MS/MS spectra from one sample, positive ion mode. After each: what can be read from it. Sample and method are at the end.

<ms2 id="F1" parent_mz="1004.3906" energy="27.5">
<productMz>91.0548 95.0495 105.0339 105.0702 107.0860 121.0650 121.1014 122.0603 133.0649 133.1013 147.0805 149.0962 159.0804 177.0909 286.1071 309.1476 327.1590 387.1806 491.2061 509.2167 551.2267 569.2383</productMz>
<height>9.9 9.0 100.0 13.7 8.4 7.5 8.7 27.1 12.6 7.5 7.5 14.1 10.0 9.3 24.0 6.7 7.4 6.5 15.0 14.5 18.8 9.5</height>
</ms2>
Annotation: Ion formula probably C52H62NO19+.
Peak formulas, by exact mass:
- 91.0548: C7H7+
- 95.0495: C6H7O+
- 105.0339: C7H5O+
- 105.0702: C8H9+
- 107.0860: C8H11+
- 121.0650: C8H9O+
- 121.1014: C9H13+
- 122.0603: C7H8NO+
- 133.0649: C9H9O+
- 133.1013: C10H13+
- 147.0805: C10H11O+
- 149.0962: C10H13O+
- 159.0804: C11H11O+
- 177.0909: C11H13O2+
- 286.1071: C16H16NO4+
- 327.1590: C20H23O4+
- 387.1806: C22H27O6+
- 491.2061: C29H31O7+
- 509.2167: C29H33O8+
- 569.2383: C31H37O10+

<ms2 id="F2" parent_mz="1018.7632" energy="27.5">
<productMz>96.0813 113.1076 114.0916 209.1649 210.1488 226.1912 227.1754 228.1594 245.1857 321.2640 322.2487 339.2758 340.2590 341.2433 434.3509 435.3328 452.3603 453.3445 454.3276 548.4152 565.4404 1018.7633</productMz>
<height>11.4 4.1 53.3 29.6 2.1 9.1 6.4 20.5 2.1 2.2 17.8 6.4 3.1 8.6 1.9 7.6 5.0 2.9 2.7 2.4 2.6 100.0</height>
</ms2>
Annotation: By mass alone: 114.0916 C6H12NO+, 113.1076 C6H13N2+, 96.0813 C6H10N+.

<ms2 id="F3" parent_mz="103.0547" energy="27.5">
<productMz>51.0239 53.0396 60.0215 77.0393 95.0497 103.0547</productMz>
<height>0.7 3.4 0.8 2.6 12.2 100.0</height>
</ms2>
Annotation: The ion is C8H7+.

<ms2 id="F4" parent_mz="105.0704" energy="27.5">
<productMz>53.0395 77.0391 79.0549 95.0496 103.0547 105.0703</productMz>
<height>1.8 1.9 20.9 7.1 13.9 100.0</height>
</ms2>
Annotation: The ion is C8H9+.

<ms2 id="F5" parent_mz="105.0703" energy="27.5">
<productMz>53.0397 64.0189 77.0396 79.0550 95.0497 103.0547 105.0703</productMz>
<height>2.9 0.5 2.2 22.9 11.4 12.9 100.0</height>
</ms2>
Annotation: The ion is C8H9+.

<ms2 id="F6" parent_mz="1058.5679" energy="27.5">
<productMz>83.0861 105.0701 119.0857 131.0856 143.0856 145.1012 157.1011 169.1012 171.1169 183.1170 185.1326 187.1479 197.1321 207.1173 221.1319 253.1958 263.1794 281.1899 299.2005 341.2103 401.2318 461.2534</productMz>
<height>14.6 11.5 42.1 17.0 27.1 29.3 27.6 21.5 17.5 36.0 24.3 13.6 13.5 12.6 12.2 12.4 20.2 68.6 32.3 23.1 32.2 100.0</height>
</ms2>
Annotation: By mass alone: 171.1169 C13H15+, 169.1012 C13H13+, 157.1011 C12H13+, 145.1012 C11H13+, 143.0856 C11H11+, 131.0856 C10H11+, 119.0857 C9H11+, 105.0701 C8H9+.

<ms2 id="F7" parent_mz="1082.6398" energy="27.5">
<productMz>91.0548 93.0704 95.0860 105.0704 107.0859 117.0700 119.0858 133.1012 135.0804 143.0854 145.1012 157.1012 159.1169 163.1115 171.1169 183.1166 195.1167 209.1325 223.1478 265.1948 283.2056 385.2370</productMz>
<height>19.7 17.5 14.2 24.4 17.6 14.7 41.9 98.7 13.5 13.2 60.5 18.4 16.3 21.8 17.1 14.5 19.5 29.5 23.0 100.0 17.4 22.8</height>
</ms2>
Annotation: By mass alone: 171.1169 C13H15+, 163.1115 C11H15O+, 159.1169 C12H15+, 157.1012 C12H13+, 145.1012 C11H13+, 143.0854 C11H11+, 135.0804 C9H11O+, 133.1012 C10H13+, 119.0858 C9H11+, 117.0700 C9H9+, 107.0859 C8H11+, 105.0704 C8H9+, 95.0860 C7H11+, 93.0704 C7H9+.

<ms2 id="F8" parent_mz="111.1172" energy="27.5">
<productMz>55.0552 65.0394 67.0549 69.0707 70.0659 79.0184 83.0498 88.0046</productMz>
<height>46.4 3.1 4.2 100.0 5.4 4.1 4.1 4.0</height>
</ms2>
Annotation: Losses from the precursor: C3H6 to 69.0707, C4H8 to 55.0552.

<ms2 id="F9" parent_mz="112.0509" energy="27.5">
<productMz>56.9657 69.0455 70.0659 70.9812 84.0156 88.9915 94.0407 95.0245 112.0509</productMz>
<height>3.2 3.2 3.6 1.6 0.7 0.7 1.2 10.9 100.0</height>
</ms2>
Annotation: Likely Cytosine, N=c1ccnc(O)[nH]1 (C4H5N3O, [M+H]+).
Chance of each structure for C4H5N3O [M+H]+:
- Cytosine, N=c1ccnc(O)[nH]1: 0.80
- not listed: 0.20
Peak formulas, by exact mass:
- 69.0455: C3H5N2+ (HNCO lost)
- 94.0407: C4H4N3+ (H2O lost)
- 95.0245: C4H3N2O+ (NH3 lost)
- 112.0509: C4H6N3O+ (precursor)

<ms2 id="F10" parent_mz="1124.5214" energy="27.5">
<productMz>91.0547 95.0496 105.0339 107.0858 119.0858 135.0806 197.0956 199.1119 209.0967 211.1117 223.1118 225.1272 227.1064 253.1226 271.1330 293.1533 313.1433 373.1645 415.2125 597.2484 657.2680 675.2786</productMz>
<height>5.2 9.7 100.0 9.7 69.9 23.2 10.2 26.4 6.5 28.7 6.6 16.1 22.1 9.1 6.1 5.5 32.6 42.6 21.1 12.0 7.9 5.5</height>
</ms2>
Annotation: By mass alone: 135.0806 C9H11O+, 119.0858 C9H11+, 107.0858 C8H11+, 95.0496 C6H7O+, 91.0547 C7H7+.

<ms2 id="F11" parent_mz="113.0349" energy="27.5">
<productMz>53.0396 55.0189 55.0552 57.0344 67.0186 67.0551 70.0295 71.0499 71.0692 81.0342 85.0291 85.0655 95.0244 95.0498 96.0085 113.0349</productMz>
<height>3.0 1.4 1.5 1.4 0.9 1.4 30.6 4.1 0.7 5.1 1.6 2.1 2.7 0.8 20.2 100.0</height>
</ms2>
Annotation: Likely Uracil, O=c1cc[nH]c(=O)[nH]1 (C4H4N2O2, [M+H]+).
Chance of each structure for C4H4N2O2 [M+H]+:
- Uracil, O=c1cc[nH]c(=O)[nH]1: 0.79
- not listed: 0.21
Peak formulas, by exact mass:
- 55.0189: C3H3O+ (CH2N2O lost)
- 57.0344: C3H5O+ (CN2O lost)
- 70.0295: C3H4NO+ (HNCO lost)
- 95.0244: C4H3N2O+ (H2O lost)
- 96.0085: C4H2NO2+ (NH3 lost)
- 113.0349: C4H5N2O2+ (precursor)

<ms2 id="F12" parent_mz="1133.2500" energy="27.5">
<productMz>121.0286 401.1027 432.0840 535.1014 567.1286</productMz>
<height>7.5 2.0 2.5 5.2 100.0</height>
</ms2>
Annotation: The ion is C64H45O20+. Some main peaks are unassigned, so the spectrum may be mixed.

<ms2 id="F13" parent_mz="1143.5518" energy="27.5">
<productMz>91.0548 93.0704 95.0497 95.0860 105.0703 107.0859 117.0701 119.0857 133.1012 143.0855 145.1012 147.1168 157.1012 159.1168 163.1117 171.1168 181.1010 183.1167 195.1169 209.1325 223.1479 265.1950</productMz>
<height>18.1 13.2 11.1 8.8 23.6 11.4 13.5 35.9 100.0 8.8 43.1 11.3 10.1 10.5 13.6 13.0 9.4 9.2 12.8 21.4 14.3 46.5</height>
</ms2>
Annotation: By mass alone: 171.1168 C13H15+, 163.1117 C11H15O+, 159.1168 C12H15+, 157.1012 C12H13+, 147.1168 C11H15+, 145.1012 C11H13+, 143.0855 C11H11+, 133.1012 C10H13+, 119.0857 C9H11+, 117.0701 C9H9+, 107.0859 C8H11+, 105.0703 C8H9+, 95.0860 C7H11+, 95.0497 C6H7O+, 93.0704 C7H9+, 91.0548 C7H7+. Commonly read as 91.0548 (benzyl or tropylium), though other structures fit.

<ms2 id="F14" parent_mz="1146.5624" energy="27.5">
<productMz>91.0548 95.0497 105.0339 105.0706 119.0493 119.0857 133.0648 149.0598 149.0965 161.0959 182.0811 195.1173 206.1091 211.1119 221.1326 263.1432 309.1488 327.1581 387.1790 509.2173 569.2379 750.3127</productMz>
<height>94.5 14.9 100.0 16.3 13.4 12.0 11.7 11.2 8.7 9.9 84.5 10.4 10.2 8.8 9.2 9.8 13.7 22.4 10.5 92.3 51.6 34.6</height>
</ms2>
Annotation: By mass alone: 161.0959 C11H13O+, 149.0965 C10H13O+, 119.0857 C9H11+, 95.0497 C6H7O+, 91.0548 C7H7+. Commonly read as 91.0548 (benzyl or tropylium), though other structures fit.

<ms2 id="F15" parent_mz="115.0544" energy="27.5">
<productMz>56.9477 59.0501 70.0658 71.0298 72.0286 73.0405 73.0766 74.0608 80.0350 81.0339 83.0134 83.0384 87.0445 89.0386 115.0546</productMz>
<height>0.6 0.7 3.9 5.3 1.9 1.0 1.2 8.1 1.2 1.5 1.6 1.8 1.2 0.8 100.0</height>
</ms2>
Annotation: By mass alone: 89.0386 C7H5+.

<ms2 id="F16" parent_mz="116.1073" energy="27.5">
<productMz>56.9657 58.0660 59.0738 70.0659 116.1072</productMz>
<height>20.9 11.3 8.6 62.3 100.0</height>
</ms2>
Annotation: Ion formula probably C6H14NO+. The call may need more than this one scan.
Chance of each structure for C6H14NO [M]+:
- Acetonyltrimethylammonium, CC(=O)C[N+](C)(C)C: 0.21
- not listed: 0.79
Peak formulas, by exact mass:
- 58.0660: C3H8N+ (C3H6O lost)
- 70.0659: C4H8N+ (C2H6O lost)
- 116.1072: C6H14NO+ (precursor)

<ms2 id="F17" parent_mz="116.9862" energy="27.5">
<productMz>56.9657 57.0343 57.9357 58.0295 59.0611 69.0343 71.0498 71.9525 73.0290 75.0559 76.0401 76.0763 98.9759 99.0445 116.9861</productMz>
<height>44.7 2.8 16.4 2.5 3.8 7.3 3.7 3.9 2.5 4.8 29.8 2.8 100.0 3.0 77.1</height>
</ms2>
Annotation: Reads as inorganic or metal-containing ion.

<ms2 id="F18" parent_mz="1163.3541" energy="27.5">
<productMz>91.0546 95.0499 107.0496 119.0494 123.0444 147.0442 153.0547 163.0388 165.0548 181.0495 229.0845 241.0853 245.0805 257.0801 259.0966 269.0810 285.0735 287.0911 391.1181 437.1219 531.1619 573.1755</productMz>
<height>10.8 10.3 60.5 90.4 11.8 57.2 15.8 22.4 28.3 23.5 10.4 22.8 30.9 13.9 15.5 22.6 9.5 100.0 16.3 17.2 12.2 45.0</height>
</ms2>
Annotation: By mass alone: 153.0547 C8H9O3+, 123.0444 C7H7O2+, 107.0496 C7H7O+, 91.0546 C7H7+.

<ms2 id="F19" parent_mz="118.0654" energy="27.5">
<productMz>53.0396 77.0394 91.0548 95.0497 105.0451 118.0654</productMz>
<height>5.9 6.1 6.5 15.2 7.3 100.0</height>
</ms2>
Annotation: Ion formula probably C8H8N+.

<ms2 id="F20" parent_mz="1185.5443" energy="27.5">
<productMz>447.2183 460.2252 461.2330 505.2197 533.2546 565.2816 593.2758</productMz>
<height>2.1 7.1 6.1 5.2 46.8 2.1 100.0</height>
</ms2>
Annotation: Ion formula probably C70H73N8O10+. Some main peaks are unassigned, so the spectrum may be mixed.

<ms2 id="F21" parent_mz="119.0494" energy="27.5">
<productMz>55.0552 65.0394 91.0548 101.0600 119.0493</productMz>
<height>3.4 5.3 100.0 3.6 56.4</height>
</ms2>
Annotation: Ion formula probably C8H7O+.
Chance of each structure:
- Benzofuran, c1ccc2occc2c1 as [M+H]+: 0.27
- Phenylacetic acid, O=C(O)Cc1ccccc1 as [M+H-H2O]+: 0.05
- Isobenzofuran, c1ccc2cocc2c1 as [M+H]+: 0.03
- not listed: 0.65
Peak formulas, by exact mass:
- 65.0394: C5H5+ (C3H2O lost)
- 91.0548: C7H7+ (CO lost)
- 119.0493: C8H7O+ (precursor)

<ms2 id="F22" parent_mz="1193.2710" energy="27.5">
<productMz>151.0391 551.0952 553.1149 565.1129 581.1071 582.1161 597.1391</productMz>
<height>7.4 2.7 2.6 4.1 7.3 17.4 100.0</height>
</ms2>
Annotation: Ion formula probably C66H49O22+. Some main peaks are unassigned, so the spectrum may be mixed.

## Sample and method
Organism listed for the study: Taxus wallichiana var. chinensis
Acquired on: Q Exactive
Study: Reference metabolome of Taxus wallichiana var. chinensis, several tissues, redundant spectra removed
